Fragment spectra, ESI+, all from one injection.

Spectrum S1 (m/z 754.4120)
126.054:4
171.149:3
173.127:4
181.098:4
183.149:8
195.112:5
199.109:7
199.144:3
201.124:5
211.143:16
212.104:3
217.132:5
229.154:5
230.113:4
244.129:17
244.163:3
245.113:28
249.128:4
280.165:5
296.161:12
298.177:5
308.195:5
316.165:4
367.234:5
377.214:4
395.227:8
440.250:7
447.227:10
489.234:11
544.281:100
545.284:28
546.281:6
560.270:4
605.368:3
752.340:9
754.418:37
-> C35H60N7O9S+; most likely C35H59N7O9S as [M+H]+. No structure assigned. Estimated probability 0.72. Elutes at 297 s.
Peak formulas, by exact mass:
  126.054: C6H8NO2+
  183.149: C10H19N2O+
  199.109: C14H15O+
  211.143: C11H19N2O2+
  217.132: C13H17N2O+
  754.418: precursor
Structure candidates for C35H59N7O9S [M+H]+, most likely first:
  CCC(C)C(NC(=O)C1CCCN1)C(=O)N1CCCC1C(=O)N1CCCC1C(=O)NC(C(=O)NC(C(=O)NC(CCSC)C(=O)O)C(C)C)C(C)O (in silico) (0.11)
  something else (0.89)

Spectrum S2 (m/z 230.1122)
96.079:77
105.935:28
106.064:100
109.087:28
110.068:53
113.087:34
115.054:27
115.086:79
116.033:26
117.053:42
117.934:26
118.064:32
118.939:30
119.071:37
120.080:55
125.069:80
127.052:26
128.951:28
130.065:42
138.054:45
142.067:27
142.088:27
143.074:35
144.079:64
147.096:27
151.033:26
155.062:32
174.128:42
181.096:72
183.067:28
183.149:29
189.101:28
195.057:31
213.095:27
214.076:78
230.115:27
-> By mass alone: 117.053 C5H9O3+, 116.033 C4H6NO3+, 115.086 C5H11N2O+. No formula scored well. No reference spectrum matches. Elutes at 301 s.

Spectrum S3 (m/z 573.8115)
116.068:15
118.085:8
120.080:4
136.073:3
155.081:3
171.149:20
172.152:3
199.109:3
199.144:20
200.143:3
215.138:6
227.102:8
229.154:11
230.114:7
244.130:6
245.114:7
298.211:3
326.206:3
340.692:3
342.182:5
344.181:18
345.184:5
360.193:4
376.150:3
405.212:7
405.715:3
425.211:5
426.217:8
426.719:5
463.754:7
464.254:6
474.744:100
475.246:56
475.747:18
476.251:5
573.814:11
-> By mass alone: 118.085 C5H12NO2+, 116.068 C5H10NO2+. No formula scored well. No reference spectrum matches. Elutes at 363 s.

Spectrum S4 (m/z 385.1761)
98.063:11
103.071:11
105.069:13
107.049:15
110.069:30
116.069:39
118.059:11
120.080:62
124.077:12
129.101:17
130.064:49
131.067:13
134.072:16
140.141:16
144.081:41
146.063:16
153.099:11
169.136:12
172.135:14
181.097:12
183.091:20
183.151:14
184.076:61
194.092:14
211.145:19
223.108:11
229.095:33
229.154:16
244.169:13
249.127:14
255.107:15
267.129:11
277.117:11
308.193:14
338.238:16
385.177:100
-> By mass alone: 140.141 C9H18N+, 116.069 C5H10NO2+. No formula scored well. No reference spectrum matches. Elutes at 367 s.

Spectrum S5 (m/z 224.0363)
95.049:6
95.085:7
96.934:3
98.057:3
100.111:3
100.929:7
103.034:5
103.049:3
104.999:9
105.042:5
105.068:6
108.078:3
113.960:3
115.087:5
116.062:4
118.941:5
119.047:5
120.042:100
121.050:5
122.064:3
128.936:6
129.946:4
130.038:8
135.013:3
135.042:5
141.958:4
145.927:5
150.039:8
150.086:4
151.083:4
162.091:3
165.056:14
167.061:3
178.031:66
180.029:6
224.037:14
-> Likely Dihydroaeruginoic acid, O=C(O)C1CSC(c2ccccc2O)=N1 (C10H9NO3S, [M+H]+). Likely class: Carboxylic acids and derivatives. Estimated probability 0.79. Elutes at 370 s.
Peak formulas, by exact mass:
  95.049: C6H7O+ (*c1ccccc1O)
  104.999: C3H5O2S+
  105.068: C8H9+
  119.047: C8H7O+
  120.042: C7H6NO+
  135.042: C8H7O2+
  141.958: C4NO3S+
  178.031: C9H8NOS+
  224.037: precursor
Structure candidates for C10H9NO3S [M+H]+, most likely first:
  Dihydroaeruginoic acid, O=C(O)C1CSC(c2ccccc2O)=N1 (0.79)
  something else (0.21)

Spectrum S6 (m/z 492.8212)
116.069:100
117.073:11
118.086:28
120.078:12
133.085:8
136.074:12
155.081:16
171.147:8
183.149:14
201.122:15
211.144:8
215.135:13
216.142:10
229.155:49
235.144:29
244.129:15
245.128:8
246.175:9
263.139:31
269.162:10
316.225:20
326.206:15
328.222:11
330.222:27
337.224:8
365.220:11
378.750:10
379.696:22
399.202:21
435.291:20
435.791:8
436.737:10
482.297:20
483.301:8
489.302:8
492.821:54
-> By mass alone: 118.086 C5H12NO2+, 116.069 C5H10NO2+. No formula scored well. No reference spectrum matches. Elutes at 375 s.

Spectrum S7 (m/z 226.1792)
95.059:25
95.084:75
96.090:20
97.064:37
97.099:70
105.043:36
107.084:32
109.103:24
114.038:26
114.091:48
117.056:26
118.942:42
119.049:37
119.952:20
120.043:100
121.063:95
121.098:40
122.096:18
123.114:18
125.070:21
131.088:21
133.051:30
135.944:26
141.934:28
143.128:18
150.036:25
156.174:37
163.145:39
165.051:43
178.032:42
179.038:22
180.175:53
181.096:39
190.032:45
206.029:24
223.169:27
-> Tentative composition C13H24NO2+. Much of the strong signal is not assigned to this ion. Elutes at 406 s.

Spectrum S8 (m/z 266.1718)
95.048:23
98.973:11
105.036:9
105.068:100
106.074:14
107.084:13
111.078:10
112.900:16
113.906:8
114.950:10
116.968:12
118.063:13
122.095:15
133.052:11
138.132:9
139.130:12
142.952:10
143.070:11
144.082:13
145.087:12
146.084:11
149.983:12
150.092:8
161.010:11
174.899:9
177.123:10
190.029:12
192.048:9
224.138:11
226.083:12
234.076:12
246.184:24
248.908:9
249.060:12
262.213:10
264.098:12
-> Tentative formulas, best first: C15H24NO3+, score 0.08. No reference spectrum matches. Elutes at 408 s.

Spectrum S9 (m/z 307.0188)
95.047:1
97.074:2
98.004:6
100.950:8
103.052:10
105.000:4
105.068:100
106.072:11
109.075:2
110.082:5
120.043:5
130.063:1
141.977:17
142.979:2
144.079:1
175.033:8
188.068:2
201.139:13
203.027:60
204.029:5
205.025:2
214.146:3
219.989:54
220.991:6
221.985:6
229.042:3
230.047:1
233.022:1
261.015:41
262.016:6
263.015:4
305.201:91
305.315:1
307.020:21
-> Composition C13H11N2O3S2+; not identified further. Elutes at 427 s.

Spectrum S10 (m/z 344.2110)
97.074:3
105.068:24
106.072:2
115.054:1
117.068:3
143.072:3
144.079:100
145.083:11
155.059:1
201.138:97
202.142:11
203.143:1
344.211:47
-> Tentatively Cc1c(C)[n+](CCc2c[nH]c3ccccc23)cn1CCc1ccccc1 (C23H26N3, [M]+). Likely class: Indoles and derivatives. Estimated probability 0.56. Elutes at 431 s.
Peak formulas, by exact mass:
  105.068: C8H9+
  144.079: C10H10N+
  201.138: C13H17N2+
  344.211: precursor
Structure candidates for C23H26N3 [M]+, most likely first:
  Cc1c(C)[n+](CCc2c[nH]c3ccccc23)cn1CCc1ccccc1 (0.56)
  something else (0.44)

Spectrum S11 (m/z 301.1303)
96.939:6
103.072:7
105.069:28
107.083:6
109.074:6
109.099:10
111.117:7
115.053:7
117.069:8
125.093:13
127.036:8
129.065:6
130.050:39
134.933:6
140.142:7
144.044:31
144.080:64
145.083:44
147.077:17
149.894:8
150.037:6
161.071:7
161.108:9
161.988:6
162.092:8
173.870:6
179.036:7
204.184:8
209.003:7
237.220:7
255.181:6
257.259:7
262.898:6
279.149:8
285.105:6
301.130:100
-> C18H18N2NaO+; most likely C18H18N2O as [M+Na]+. No structure assigned. This ion alone may not settle the call. Estimated probability 0.86. Elutes at 440 s.
Peak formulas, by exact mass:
  105.069: C8H9+
  115.053: C9H7+
  117.069: C9H9+
  144.044: C9H6NO+
  144.080: C10H10N+
  147.077: C8H12NaO+
  161.071: C9H9N2O+
  301.130: precursor

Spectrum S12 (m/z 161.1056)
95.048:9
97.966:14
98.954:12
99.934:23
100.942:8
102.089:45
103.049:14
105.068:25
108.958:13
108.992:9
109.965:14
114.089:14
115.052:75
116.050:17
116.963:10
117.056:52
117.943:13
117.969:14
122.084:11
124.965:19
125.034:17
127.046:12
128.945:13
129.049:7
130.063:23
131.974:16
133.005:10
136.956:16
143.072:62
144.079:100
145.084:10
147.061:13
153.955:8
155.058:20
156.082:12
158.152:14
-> Tentative composition C10H13N2+. Estimated probability 0.86. Elutes at 440 s.
Peak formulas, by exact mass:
  105.068: C8H9+
  115.052: C9H7+
  116.050: C8H6N+
  130.063: C9H8N+
  144.079: C10H10N+
Structure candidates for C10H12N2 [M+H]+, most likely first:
  Tryptamine, NCCc1c[nH]c2ccccc12 (0.26)
  Anatabine, C1=CCC(c2cccnc2)NC1 (0.07)
  something else (0.67)

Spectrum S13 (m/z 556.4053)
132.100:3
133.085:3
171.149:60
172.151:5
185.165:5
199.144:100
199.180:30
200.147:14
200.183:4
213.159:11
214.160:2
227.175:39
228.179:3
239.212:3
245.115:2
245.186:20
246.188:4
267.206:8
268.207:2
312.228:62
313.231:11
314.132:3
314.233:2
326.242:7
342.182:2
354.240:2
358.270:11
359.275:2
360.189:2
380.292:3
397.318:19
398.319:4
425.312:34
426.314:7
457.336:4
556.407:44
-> [M+H]+ of C28H53N5O6; a weak lead is CCC(C)C(NC(=O)C(CC(C)C)NC(=O)C(NC(=O)C(N)C(C)C)C(C)C)C(=O)NC(CC(C)C)C(=O)O or something close to it. Likely class: Carboxylic acids and derivatives. Estimated probability 0.51. Elutes at 460 s.
Peak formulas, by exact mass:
  171.149: C9H19N2O+
  185.165: C10H21N2O+
  199.180: C11H23N2O+
  213.159: C11H21N2O2+
  312.228: C16H30N3O3+
  326.242: C17H32N3O3+
  358.270: C18H36N3O4+
  457.336: C23H45N4O5+
  556.407: precursor

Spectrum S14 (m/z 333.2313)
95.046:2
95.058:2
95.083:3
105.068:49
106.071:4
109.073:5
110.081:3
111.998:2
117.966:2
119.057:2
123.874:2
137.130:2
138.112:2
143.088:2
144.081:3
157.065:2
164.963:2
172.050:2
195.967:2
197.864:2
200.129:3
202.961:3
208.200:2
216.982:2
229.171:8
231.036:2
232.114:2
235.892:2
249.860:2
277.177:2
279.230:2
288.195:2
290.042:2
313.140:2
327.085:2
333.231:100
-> Tentative composition C23H29N2+. Estimated probability 0.68. Elutes at 487 s.
Peak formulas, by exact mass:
  95.058: C5H7N2+
  95.083: C7H11+
  105.068: C8H9+
  109.073: C6H9N2+
  137.130: C10H17+
  333.231: precursor

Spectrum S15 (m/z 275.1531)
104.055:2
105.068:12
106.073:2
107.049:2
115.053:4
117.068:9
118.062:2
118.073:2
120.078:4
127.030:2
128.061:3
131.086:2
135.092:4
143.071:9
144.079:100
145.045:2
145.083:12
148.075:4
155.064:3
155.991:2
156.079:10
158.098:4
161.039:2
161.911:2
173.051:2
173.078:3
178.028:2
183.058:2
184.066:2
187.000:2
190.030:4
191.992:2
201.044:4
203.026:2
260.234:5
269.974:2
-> C19H19N2+; most likely C19H18N2 as [M+H]+. No structure assigned. Likely class: Indoles and derivatives. Estimated probability 0.83. Elutes at 511 s.
Peak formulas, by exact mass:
  105.068: C8H9+
  117.068: C9H9+
  120.078: C8H10N+
  144.079: C10H10N+
  156.079: C11H10N+

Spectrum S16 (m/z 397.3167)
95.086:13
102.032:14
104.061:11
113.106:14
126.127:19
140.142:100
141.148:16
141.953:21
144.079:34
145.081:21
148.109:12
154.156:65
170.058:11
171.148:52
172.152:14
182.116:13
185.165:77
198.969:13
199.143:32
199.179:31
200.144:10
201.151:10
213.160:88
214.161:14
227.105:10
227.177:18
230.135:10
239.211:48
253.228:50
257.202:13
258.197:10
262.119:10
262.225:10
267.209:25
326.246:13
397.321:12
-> By mass alone: 154.156 C10H20N+, 140.142 C9H18N+, 126.127 C8H16N+, 113.106 C6H13N2+, 95.086 C7H11+. Tentative formulas, best first: C26H41N2O+, score 0.09. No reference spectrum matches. Elutes at 542 s.

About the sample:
Organism: Xenorhabdus
Acquired on: impact
Preparation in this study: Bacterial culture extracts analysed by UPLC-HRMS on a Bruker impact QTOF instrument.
Project: Xenorhabdus Photorhabdus GoetheUni
